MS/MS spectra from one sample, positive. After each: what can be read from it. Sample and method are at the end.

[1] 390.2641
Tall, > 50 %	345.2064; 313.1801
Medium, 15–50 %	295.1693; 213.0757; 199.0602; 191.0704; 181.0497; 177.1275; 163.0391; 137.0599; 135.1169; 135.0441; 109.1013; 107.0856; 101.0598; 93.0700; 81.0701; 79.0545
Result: Tentative composition C23H36NO4+. Confidence 0.52. It comes off at 631 s.
Peaks:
79.0545 C6H7+
81.0701 C6H9+
93.0700 C7H9+
101.0598 C5H9O2+
107.0856 C8H11+
109.1013 C8H13+
135.0441 C8H7O2+
135.1169 C10H15+
137.0599 C8H9O2+
163.0391 C9H7O3+
177.1275 C12H17O+
181.0497 C9H9O4+
191.0704 C11H11O3+ (C12H25NO lost)
295.1693 C20H23O2+ (C3H13NO2 lost)
313.1801 C20H25O3+ (C3H11NO lost)
345.2064 C21H29O4+ (C2H7N lost)

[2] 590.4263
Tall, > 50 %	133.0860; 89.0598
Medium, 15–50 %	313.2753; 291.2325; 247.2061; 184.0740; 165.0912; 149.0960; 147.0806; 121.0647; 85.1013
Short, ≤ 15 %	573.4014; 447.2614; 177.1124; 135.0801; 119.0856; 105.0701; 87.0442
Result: [M+NH4]+ of C31H56O9; a weak lead is CCCCCCCCCc1ccc(OCCOCCOCCOCCOCCOCCOCCOCCO)cc1 or something close to it. Confidence 0.51. It comes off at 632 s.
Peaks:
85.1013 C6H13+
87.0442 C4H7O2+
105.0701 C8H9+
119.0856 C9H11+
121.0647 C8H9O+
135.0801 C9H11O+
147.0806 C10H11O+
149.0960 C10H13O+
165.0912 C10H13O2+
184.0740 C9H12O4+•
247.2061 C17H27O+
291.2325 C19H31O2+
573.4014 C31H57O9+ (NH3 lost)
Ranked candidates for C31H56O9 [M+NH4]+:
CCCCCCCCCc1ccc(OCCOCCOCCOCCOCCOCCOCCOCCO)cc1 0.30
CCCCCCC(C)(C)c1ccc(OCCOCCOCCOCCOCCOCCOCCOCCO)cc1 0.20
none of these 0.50

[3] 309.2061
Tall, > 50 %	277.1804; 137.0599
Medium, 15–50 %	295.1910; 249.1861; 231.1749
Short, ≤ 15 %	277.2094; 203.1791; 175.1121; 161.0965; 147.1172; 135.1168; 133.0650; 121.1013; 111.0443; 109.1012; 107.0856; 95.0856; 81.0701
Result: Likely formula C18H28O4 ([M+H]+, ion C18H29O4+). Confidence 0.80. It comes off at 633 s.
Peaks:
81.0701 C6H9+
95.0856 C7H11+
107.0856 C8H11+
109.1012 C8H13+
111.0443 C6H7O2+ (C12H22O2 lost)
121.1013 C9H13+ (C9H16O4 lost)
133.0650 C9H9O+ (C9H20O3 lost)
135.1168 C10H15+ (C8H14O4 lost)
137.0599 C8H9O2+ (C10H20O2 lost)
147.1172 C11H15+ (C7H14O4 lost)
161.0965 C11H13O+ (C7H16O3 lost)
175.1121 C12H15O+ (C6H14O3 lost)
203.1791 C15H23+ (C3H6O4 lost)
231.1749 C16H23O+ (C2H6O3 lost)
249.1861 C16H25O2+ (C2H4O2 lost)
277.1804 C17H25O3+ (CH4O lost)
295.1910 C17H27O4+ (CH2 lost)

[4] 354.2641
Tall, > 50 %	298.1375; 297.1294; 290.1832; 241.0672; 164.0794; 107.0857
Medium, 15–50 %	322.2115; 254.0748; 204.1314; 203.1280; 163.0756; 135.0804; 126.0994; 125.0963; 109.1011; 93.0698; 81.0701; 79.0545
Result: Likely formula C20H32O4 ([M+NH4]+, ion C20H36NO4+). It comes off at 633 s.

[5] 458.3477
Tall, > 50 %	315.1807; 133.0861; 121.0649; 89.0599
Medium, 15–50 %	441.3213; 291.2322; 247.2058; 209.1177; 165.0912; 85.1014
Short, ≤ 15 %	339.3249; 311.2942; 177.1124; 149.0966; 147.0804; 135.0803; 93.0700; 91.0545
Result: [M+NH4]+ of C25H44O6; a weak lead is CCCCCCCCCc1ccc(OCCOCCOCCOCCOCCO)cc1 or something close to it. Confidence 0.51. It comes off at 634 s.
Peaks:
85.1014 C6H13+
91.0545 C7H7+
93.0700 C7H9+
121.0649 C8H9O+
135.0803 C9H11O+
147.0804 C10H11O+
149.0966 C10H13O+
165.0912 C10H13O2+
209.1177 C12H17O3+
247.2058 C17H27O+
311.2942 C20H39O2+ (C5H9NO4 lost)
315.1807 C16H27O6+ (C9H21N lost)
441.3213 C25H45O6+ (NH3 lost)
Ranked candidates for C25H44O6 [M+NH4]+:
CCCCCCC(C)(C)c1ccc(OCCOCCOCCOCCOCCO)cc1 0.28
CCCCCCCCCc1ccc(OCCOCCOCCOCCOCCO)cc1 0.14
none of these 0.58

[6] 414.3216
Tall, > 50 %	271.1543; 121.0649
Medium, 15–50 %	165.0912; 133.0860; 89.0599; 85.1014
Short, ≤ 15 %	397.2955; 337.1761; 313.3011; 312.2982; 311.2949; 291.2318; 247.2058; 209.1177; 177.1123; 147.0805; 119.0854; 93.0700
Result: Likely formula C23H40O5 ([M+NH4]+, ion C23H44NO5+). Confidence 0.97. It comes off at 635 s.
Peaks:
85.1014 C6H13+
93.0700 C7H9+
119.0854 C9H11+
121.0649 C8H9O+
147.0805 C10H11O+
165.0912 C10H13O2+
209.1177 C12H17O3+
271.1543 C14H23O5+ (C9H21N lost)
311.2949 C20H39O2+ (C3H5NO3 lost)
397.2955 C23H41O5+ (NH3 lost)
Ranked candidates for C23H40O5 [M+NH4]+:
CCCCCCC(C)(C)c1ccc(OCCOCCOCCOCCO)cc1 0.30
none of these 0.70

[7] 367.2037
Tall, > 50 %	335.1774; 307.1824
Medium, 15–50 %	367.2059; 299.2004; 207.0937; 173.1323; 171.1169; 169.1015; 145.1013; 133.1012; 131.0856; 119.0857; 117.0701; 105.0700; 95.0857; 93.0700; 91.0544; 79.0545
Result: Precursor loses CH4O to 335.1774, C2H4O2 to 307.1824. Small ions: 173.1323 C13H17+, 171.1169 C13H15+, 169.1015 C13H13+, 145.1013 C11H13+, 133.1012 C10H13+, 131.0856 C10H11+, 119.0857 C9H11+, 117.0701 C9H9+, 105.0700 C8H9+, 95.0857 C7H11+, 93.0700 C7H9+, 91.0544 C7H7+, 79.0545 C6H7+. Candidate ion formulas, none certain: C20H32O4P+ (score 0.28, explains 100%). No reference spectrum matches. It comes off at 635 s.

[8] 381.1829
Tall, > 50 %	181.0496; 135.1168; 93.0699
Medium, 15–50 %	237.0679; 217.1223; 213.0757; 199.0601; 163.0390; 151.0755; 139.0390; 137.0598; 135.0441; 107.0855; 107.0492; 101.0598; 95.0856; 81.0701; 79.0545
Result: Small ions: 151.0755 C9H11O2+, 139.0390 C7H7O3+, 135.1168 C10H15+, 107.0855 C8H11+, 107.0492 C7H7O+, 101.0598 C5H9O2+, 95.0856 C7H11+, 93.0699 C7H9+, 81.0701 C6H9+, 79.0545 C6H7+. Candidate ion formulas, none certain: C20H30O5P+ (score 0.32, explains 97%). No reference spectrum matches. It comes off at 637 s.

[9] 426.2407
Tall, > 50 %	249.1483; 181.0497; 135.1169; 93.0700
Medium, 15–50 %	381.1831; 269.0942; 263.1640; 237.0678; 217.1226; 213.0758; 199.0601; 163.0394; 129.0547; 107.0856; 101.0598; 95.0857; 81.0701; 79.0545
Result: Precursor loses C2H7N to 381.1831. Candidate ion formulas, none certain: C22H37NO5P+ (score 0.82, explains 100%). If C22H37NO5P+: main product ions: 381.1831 C20H30O5P+, 269.0942 C13H18O4P+, 237.0678 C12H14O3P+, 217.1226 C14H17O2+, 135.1169 C10H15+, 107.0856 C8H11+, 101.0598 C5H9O2+, 95.0857 C7H11+, 93.0700 C7H9+, 81.0701 C6H9+, 79.0545 C6H7+. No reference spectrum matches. It comes off at 637 s.

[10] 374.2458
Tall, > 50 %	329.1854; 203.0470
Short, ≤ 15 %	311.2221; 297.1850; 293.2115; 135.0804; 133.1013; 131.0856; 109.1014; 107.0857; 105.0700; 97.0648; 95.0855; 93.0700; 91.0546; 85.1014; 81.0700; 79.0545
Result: Small ions: 95.0855 C7H11+, 85.1014 C6H13+. Formula: undetermined. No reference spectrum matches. It comes off at 638 s.

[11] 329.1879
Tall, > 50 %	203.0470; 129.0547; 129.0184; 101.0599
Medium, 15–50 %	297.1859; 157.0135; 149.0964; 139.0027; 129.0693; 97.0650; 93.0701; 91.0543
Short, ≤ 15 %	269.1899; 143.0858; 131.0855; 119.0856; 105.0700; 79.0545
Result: Tentative composition C19H30KO2+. Another ion of the same compound would help confirm this. Confidence 0.58. It comes off at 639 s.
Peaks:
79.0545 C6H7+
91.0543 C7H7+
93.0701 C7H9+
97.0650 C6H9O+
101.0599 C5H9O2+
105.0700 C8H9+
119.0856 C9H11+
129.0693 C10H9+
131.0855 C10H11+ (C9H19KO2 lost)
143.0858 C11H11+ (C8H19KO2 lost)
149.0964 C10H13O+ (C9H17KO lost)
203.0470 C10H12KO2+ (C9H18 lost)

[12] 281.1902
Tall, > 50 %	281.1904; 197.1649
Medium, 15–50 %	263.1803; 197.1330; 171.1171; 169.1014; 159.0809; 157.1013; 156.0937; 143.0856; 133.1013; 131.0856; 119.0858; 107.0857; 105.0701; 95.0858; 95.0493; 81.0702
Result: Ion formula C20H25O+; adduct and structure open. Confidence 1.00. It comes off at 640 s.
Peaks:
81.0702 C6H9+
95.0493 C6H7O+ (C14H18 lost)
95.0858 C7H11+ (C13H14O lost)
105.0701 C8H9+ (C12H16O lost)
107.0857 C8H11+ (C12H14O lost)
119.0858 C9H11+ (C11H14O lost)
131.0856 C10H11+ (C10H14O lost)
133.1013 C10H13+ (C10H12O lost)
143.0856 C11H11+ (C9H14O lost)
156.0937 C12H12+•
157.1013 C12H13+ (C8H12O lost)
159.0809 C11H11O+ (C9H14 lost)
169.1014 C13H13+ (C7H12O lost)
171.1171 C13H15+ (C7H10O lost)
197.1330 C15H17+ (C5H8O lost)
263.1803 C20H23+ (H2O lost)
281.1904 C20H25O+ precursor

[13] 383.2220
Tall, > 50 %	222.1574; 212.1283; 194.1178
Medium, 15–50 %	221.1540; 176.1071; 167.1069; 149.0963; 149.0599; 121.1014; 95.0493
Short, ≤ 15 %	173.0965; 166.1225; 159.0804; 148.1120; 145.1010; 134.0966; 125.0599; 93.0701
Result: Ion formula C24H31O4+; adduct and structure open. This scan alone may not settle the call. Some main peaks are unassigned, so the spectrum may be mixed. It comes off at 645 s.

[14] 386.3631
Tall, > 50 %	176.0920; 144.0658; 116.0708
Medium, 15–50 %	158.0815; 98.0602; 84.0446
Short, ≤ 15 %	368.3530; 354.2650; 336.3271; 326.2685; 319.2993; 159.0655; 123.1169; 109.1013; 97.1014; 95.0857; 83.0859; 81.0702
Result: Tentative composition C23H48NO3+. It comes off at 648 s.

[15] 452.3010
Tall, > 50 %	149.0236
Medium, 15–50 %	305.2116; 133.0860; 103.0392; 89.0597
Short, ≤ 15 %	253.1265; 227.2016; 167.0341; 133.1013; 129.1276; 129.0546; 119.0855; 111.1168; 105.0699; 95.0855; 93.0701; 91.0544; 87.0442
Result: Tentative composition C25H42NO6+. Confidence 0.69. It comes off at 650 s.
Peaks:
87.0442 C4H7O2+
91.0544 C7H7+
93.0701 C7H9+
95.0855 C7H11+
103.0392 C4H7O3+
105.0699 C8H9+
111.1168 C8H15+
119.0855 C9H11+
129.0546 C6H9O3+
129.1276 C8H17O+
133.1013 C10H13+
149.0236 C8H5O3+
167.0341 C8H7O4+
227.2016 C14H27O2+
305.2116 C19H29O3+ (C6H13NO3 lost)

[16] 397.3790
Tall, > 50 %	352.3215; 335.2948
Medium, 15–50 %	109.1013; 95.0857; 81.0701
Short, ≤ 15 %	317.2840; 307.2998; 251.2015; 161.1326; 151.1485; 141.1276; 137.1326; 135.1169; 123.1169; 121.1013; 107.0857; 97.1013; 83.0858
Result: Precursor loses C2H7N to 352.3215. Small ions: 137.1326 C10H17+, 123.1169 C9H15+, 109.1013 C8H13+, 97.1013 C7H13+, 95.0857 C7H11+, 83.0858 C6H11+, 81.0701 C6H9+. Candidate ion formulas, none certain: C24H49N2O2+ (score 0.18, explains 78%). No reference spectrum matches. It comes off at 652 s.

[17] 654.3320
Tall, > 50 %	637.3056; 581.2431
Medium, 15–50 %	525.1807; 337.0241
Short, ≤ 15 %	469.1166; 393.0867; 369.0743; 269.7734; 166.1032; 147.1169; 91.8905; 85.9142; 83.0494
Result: [M+NH4]+ of C33H50O8P2; best candidate, uncertain: CC(C)(C)c1ccc(OP2(=O)OCC3(CO2)COP(=O)(Oc2ccc(C(C)(C)C)cc2C(C)(C)C)OC3)c(C(C)(C)C)c1. Class: Organic phosphoric acids and derivatives. Confidence 0.66. It comes off at 655 s.
Peaks:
83.0494 C5H7O+
147.1169 C11H15+
337.0241 C11H15O8P2+
393.0867 C15H23O8P2+
525.1807 C25H35O8P2+ (C8H19N lost)
581.2431 C29H43O8P2+ (C4H11N lost)
637.3056 C33H51O8P2+ (NH3 lost)
Ranked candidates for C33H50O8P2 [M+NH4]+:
CC(C)(C)c1ccc(OP2(=O)OCC3(CO2)COP(=O)(Oc2ccc(C(C)(C)C)cc2C(C)(C)C)OC3)c(C(C)(C)C)c1 0.66
none of these 0.34

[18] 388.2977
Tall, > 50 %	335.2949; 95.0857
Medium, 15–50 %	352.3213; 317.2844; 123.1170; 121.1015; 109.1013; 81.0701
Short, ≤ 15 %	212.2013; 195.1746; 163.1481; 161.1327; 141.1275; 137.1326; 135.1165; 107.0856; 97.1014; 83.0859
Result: Precursor loses HCl to 352.3213. Small ions: 163.1481 C12H19+, 161.1327 C12H17+, 141.1275 C9H17O+, 137.1326 C10H17+, 123.1170 C9H15+, 121.1015 C9H13+, 109.1013 C8H13+, 107.0856 C8H11+, 97.1014 C7H13+, 95.0857 C7H11+, 83.0859 C6H11+, 81.0701 C6H9+. Candidate ion formulas, none certain: C21H43NO3P+ (score 0.09, explains 89%). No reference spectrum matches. It comes off at 655 s.

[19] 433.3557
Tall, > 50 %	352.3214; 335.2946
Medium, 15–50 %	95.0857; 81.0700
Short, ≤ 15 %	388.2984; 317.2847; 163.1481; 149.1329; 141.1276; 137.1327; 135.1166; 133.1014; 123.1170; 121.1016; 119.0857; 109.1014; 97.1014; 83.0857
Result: Small ions: 163.1481 C12H19+, 149.1329 C11H17+, 141.1276 C9H17O+, 137.1327 C10H17+, 135.1166 C10H15+, 133.1014 C10H13+, 123.1170 C9H15+, 121.1016 C9H13+, 119.0857 C9H11+, 109.1014 C8H13+, 97.1014 C7H13+, 95.0857 C7H11+, 83.0857 C6H11+, 81.0700 C6H9+. Formula: undetermined. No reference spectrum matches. It comes off at 656 s.

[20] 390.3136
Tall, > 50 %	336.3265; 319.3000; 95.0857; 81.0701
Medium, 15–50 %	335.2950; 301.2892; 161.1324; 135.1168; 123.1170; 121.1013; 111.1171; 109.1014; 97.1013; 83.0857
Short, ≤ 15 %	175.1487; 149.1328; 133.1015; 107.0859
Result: Small ions: 161.1324 C12H17+, 149.1328 C11H17+, 135.1168 C10H15+, 133.1015 C10H13+, 123.1170 C9H15+, 121.1013 C9H13+, 111.1171 C8H15+, 109.1014 C8H13+, 107.0859 C8H11+, 97.1013 C7H13+, 95.0857 C7H11+, 83.0857 C6H11+, 81.0701 C6H9+. Formula: undetermined. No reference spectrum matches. It comes off at 657 s.

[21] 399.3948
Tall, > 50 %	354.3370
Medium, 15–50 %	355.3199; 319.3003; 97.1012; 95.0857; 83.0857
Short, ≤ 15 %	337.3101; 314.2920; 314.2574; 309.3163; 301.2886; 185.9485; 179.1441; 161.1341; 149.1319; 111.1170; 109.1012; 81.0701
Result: Precursor loses C2H7N to 354.3370. Small ions: 111.1170 C8H15+, 109.1012 C8H13+, 97.1012 C7H13+, 95.0857 C7H11+, 83.0857 C6H11+, 81.0701 C6H9+. Formula: undetermined. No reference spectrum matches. It comes off at 663 s.

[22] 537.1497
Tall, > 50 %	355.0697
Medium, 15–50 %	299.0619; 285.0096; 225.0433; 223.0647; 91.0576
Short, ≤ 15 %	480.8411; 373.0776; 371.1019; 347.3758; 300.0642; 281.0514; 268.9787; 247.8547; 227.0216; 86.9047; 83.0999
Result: Reads as siloxane background ion. Confidence 0.95. It comes off at 666 s.

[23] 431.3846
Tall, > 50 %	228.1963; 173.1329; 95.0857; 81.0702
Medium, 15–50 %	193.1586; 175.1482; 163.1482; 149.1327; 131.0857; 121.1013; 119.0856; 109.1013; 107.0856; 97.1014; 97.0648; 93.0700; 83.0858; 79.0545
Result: Candidate ion formulas, none certain: C24H51N2O4+ (score 0.73, explains 100%). If C24H51N2O4+: assigned ions: 228.1963 C13H26NO2+, 193.1586 C13H21O+, 175.1482 C13H19+, 173.1329 C13H17+, 163.1482 C12H19+, 149.1327 C11H17+, 131.0857 C10H11+, 121.1013 C9H13+, 119.0856 C9H11+, 109.1013 C8H13+, 107.0856 C8H11+, 97.1014 C7H13+, 97.0648 C6H9O+, 95.0857 C7H11+, 93.0700 C7H9+, 83.0858 C6H11+, 81.0702 C6H9+, 79.0545 C6H7+. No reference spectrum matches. It comes off at 671 s.

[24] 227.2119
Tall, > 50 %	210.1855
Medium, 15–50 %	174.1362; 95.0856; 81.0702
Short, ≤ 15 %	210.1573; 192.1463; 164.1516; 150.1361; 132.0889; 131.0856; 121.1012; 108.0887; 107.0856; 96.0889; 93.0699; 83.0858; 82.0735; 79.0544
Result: Tentatively the lipid FA 10:1 amide of 1,3-diaminopropane (C13H26N2O, [M+H]+). Confidence 0.50. It comes off at 672 s.
Peaks:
79.0544 C6H7+ (C7H20N2O lost)
81.0702 C6H9+ (C7H18N2O lost)
83.0858 C6H11+ (C7H16N2O lost)
93.0699 C7H9+ (C6H18N2O lost)
95.0856 C7H11+ (C6H16N2O lost)
107.0856 C8H11+ (C5H16N2O lost)
121.1012 C9H13+ (C4H14N2O lost)
210.1855 C13H24NO+ (NH3 lost)

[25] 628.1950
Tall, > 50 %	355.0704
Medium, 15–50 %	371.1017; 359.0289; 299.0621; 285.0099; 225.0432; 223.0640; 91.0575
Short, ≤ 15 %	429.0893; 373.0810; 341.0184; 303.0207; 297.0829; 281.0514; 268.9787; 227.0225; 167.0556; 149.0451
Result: Reads as siloxane background ion. Confidence 0.95. It comes off at 685 s.

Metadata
Source given for the study: Ocean Environmental Samples
MS platform: Q Exactive
Study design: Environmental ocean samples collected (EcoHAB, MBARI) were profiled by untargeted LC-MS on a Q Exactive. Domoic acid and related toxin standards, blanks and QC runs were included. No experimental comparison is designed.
Method: Q Exactive
Study: 220420 EcoHABMBARI0421 EnvMetabOrbi
Repository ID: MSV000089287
